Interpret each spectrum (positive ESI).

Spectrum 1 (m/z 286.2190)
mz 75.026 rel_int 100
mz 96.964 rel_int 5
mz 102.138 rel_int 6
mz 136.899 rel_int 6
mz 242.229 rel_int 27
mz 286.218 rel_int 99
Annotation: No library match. No formula scored well. Retention 12.0 min.

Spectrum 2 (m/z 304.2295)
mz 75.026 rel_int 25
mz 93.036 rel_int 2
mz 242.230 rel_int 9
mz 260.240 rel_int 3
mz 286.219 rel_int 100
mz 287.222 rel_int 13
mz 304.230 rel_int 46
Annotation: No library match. No formula scored well. Retention 12.0 min.

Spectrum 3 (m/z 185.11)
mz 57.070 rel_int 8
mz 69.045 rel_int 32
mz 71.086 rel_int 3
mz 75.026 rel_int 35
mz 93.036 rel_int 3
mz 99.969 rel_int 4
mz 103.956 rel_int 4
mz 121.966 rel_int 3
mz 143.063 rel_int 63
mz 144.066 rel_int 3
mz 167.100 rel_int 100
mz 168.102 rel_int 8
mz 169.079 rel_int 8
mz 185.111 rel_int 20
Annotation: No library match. No formula scored well. Fragments with one fitting formula: 69.045 C3H5N2+, 57.070 C4H9+. Retention 12.0 min.

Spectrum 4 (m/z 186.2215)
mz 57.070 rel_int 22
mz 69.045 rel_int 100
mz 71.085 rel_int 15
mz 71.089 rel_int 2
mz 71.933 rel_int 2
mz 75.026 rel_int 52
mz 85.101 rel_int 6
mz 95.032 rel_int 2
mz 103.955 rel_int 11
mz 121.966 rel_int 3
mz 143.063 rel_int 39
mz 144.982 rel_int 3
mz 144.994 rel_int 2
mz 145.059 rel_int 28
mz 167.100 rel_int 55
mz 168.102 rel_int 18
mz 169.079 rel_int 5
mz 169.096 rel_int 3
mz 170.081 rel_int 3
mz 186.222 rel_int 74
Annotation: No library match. No formula scored well. Fragments with one fitting formula: 85.101 C6H13+, 71.085 C5H11+, 57.070 C4H9+. Retention 12.1 min.

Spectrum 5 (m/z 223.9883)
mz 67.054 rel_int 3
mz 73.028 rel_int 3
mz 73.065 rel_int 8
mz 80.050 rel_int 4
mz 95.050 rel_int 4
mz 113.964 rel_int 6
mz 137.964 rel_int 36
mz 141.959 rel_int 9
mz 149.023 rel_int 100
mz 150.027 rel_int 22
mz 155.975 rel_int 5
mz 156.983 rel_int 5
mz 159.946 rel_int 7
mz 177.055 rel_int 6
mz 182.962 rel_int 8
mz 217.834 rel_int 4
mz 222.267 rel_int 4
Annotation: Likely inorganic or metal-containing ion. This scan alone may not settle the call. Confidence 0.77. Retention 12.1 min.

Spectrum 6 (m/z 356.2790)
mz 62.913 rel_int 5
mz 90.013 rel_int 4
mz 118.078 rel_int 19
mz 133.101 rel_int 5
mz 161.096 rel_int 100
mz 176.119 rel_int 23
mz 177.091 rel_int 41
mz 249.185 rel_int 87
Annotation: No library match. No formula scored well. Retention 12.1 min.

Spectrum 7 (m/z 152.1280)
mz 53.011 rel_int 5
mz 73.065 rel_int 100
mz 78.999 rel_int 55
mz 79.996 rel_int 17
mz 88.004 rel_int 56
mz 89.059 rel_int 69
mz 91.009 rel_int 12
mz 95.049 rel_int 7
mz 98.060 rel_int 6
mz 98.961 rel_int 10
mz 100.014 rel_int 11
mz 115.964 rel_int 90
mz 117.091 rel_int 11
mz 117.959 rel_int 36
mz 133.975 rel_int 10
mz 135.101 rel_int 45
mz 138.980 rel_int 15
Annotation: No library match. No formula scored well. Retention 12.1 min.

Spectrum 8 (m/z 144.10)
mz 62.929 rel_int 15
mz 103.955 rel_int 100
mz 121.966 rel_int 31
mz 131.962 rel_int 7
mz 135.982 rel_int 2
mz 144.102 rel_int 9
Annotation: Likely inorganic or metal-containing ion. Confidence 0.80. Retention 12.1 min.

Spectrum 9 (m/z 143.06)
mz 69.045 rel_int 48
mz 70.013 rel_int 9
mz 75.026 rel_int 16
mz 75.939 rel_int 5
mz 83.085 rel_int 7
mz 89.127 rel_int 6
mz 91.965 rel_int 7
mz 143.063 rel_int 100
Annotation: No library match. No formula scored well. Retention 12.1 min.

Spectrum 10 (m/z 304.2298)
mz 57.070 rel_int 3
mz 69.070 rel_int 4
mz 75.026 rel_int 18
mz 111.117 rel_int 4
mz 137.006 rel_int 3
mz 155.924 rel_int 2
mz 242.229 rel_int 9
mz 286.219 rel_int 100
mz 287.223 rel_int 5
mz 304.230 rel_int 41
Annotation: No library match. No formula scored well. Retention 12.2 min.

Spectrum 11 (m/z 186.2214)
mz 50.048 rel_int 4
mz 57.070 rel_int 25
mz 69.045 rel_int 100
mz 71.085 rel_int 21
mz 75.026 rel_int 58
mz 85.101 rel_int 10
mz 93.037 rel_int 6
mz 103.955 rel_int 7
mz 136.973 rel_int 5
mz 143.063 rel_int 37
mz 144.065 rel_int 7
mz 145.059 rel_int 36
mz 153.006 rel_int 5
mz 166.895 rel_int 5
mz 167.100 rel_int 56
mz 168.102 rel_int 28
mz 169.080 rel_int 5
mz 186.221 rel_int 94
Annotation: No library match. No formula scored well. Fragments with one fitting formula: 85.101 C6H13+, 71.085 C5H11+, 57.070 C4H9+. Retention 12.2 min.

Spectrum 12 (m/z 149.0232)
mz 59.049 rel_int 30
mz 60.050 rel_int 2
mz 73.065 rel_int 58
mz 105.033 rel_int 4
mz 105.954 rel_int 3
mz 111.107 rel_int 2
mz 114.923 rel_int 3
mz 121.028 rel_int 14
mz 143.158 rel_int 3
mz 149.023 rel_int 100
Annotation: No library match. No formula scored well. Retention 12.3 min.

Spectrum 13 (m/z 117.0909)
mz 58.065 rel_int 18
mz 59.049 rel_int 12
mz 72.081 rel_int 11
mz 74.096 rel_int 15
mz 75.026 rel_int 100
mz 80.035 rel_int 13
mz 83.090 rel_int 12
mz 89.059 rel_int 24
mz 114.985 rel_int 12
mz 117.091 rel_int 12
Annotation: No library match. No formula scored well. Fragments with one fitting formula: 89.059 C4H9O2+, 72.081 C4H10N+, 59.049 C3H7O+, 58.065 C3H8N+. Possible markers: 89.059 (polyethylene glycol unit). Retention 12.3 min.

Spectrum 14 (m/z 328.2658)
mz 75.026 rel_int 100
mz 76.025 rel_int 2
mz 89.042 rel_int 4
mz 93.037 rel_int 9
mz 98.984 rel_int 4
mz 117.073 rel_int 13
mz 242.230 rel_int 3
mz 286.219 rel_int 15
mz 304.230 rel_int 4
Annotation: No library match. No formula scored well. Retention 12.3 min.

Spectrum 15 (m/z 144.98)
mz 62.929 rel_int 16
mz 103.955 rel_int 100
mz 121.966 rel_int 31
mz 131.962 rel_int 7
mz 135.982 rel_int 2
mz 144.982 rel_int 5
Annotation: Likely inorganic or metal-containing ion. Confidence 0.80. Retention 12.3 min.

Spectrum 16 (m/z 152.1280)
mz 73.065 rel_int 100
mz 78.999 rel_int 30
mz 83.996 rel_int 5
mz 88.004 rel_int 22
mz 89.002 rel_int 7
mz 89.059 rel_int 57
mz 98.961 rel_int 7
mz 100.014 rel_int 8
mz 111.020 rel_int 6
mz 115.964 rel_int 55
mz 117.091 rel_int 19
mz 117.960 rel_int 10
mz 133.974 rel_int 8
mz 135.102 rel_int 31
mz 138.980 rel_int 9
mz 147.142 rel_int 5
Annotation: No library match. No formula scored well. Retention 12.3 min.

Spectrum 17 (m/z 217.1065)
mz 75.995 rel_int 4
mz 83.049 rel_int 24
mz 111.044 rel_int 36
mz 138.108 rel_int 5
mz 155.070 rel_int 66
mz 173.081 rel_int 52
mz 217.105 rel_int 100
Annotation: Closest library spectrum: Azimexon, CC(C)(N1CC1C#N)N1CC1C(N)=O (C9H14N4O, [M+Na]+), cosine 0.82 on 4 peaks; too weak to name it. No formula scored well. Retention 12.3 min.

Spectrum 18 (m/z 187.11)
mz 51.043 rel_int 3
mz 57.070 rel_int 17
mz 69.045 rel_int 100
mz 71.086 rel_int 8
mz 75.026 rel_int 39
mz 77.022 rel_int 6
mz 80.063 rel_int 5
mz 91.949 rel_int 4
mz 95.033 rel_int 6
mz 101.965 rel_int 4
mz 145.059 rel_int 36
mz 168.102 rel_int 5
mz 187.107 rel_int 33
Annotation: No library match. No formula scored well. Fragments with one fitting formula: 71.086 C5H11+, 57.070 C4H9+. Retention 12.4 min.

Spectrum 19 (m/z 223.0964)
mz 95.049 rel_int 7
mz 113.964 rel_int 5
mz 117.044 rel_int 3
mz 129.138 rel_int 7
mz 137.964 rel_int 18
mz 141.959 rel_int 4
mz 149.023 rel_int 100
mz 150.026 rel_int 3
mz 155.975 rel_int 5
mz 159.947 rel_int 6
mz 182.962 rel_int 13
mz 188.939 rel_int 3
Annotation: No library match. No formula scored well. Retention 12.4 min.

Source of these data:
The study covers: Bacteria, Fungi
Instrument: Q Exactive Plus
Method: reverse phase LC-MS/MS, Q Exactive Plus
Extract: ethanol swab extract
Material: surface swab extract (ethanol) of wetted wood coupon
Data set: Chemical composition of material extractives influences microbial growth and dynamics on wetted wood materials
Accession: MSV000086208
